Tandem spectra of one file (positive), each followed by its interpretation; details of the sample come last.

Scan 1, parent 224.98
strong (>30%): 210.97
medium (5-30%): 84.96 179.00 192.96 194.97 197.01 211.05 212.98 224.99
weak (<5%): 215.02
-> Likely inorganic or metal-containing ion.

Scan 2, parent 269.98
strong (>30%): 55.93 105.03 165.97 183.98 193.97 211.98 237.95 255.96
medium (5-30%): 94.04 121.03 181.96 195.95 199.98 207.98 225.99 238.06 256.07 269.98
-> Likely inorganic or metal-containing ion.

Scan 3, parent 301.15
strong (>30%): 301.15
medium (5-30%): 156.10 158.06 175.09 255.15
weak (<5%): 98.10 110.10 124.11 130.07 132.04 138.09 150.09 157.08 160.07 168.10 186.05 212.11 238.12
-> [M+H]+ of C17H20N2O3; best candidate, uncertain: O=C(O)C1CC2(C(=O)Nc3ccccc32)C2(CCCCC2)N1.
Structure candidates for C17H20N2O3 [M+H]+, most likely first: 59% O=C(O)C1CC2(C(=O)Nc3ccccc32)C2(CCCCC2)N1; 41% none of these

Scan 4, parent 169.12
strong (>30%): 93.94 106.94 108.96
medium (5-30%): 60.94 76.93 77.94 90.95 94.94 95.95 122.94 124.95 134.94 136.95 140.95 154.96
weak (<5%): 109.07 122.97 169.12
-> Ion C10H17O2+, likely [M+H]+ of C10H16O2; structure open.

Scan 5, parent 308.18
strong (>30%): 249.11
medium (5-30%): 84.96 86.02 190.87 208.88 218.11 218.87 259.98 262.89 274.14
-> Best ion formula, uncertain: C15H27NNaO4+.

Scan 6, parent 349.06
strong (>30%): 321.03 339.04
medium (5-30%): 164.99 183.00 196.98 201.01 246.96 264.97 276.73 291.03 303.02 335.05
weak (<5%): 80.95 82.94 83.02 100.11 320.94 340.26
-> Likely metal adduct ion.

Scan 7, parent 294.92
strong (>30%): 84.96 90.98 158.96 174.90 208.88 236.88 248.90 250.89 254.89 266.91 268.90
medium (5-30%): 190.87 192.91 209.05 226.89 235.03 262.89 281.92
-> Likely inorganic or metal-containing ion.

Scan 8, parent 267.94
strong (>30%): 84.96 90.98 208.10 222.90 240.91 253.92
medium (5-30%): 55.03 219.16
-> Likely inorganic or metal-containing ion.

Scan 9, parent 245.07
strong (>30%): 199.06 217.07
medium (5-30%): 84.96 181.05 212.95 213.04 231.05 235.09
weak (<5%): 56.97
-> Likely metal adduct ion.

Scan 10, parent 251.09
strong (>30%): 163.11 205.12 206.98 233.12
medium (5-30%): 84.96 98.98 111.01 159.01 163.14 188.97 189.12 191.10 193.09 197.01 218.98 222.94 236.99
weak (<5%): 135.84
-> Best ion formula, uncertain: C11H16NaO5+.

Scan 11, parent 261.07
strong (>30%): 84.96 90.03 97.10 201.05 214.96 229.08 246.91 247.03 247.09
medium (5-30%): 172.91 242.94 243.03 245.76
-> Best ion formula, uncertain: C12H14NaO5+. Another ion of the same compound would help confirm this.

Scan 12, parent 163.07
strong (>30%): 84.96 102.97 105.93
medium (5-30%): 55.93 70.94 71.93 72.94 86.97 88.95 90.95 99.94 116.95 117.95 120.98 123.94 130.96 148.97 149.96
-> Likely inorganic or metal-containing ion.

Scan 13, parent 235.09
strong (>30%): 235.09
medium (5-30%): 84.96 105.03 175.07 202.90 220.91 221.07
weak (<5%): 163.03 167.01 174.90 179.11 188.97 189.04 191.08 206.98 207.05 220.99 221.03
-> Best ion formula, uncertain: C11H16NaO4+. Another ion of the same compound would help confirm this.

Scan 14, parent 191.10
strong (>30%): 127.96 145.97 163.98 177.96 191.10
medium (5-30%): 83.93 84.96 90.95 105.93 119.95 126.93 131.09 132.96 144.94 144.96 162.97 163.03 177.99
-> Likely inorganic or metal-containing ion.

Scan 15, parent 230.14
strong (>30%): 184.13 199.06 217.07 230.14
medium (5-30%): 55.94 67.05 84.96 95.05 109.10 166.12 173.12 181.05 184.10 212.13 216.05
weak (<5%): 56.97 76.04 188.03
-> Best ion formula, uncertain: C11H20NO4+.

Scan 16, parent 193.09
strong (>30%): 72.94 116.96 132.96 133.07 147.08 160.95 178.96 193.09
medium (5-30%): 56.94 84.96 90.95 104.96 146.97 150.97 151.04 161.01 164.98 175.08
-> Best ion formula, uncertain: C11H13O3+.

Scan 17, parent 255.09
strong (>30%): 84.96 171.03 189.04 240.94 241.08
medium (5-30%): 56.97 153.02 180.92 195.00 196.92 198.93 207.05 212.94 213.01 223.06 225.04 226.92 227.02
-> Likely metal adduct ion.

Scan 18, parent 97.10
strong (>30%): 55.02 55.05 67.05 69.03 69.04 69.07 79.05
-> Composition C7H13+; not identified further.

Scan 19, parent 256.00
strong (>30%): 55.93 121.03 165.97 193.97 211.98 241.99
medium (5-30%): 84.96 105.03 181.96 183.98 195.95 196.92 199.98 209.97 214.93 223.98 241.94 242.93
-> Likely inorganic or metal-containing ion.

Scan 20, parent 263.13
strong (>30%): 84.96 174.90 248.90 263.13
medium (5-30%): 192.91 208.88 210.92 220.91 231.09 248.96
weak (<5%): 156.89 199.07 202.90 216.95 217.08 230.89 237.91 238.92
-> Likely inorganic or metal-containing ion.

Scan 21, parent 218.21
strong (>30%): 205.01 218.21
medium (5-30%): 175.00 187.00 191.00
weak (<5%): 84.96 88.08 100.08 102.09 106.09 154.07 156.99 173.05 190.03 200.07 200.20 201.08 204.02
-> Composition C12H28NO2+; not identified further.

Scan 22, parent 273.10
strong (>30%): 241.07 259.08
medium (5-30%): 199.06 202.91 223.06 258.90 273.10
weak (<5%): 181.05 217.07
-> Likely metal adduct ion.

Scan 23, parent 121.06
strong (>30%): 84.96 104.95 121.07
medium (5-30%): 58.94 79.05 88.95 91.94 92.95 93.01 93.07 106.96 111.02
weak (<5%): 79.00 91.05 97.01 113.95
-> Best ion formula, uncertain: C8H9O+. May be an in-source fragment.

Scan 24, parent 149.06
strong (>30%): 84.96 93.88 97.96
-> Best ion formula, uncertain: C9H9O2+.

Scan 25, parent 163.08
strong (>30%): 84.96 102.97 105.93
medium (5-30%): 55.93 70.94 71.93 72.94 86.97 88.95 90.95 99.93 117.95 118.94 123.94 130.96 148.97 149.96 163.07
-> Likely inorganic or metal-containing ion.
